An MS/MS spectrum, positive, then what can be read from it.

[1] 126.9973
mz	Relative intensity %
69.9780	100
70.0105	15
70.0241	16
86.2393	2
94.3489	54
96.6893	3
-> Reads as inorganic or metal-containing ion. (p = 0.80). Retention 105 s.

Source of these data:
Instrument: 6520 Quadrupole Time-of-Flight LC/MS
Run type: blank
Project: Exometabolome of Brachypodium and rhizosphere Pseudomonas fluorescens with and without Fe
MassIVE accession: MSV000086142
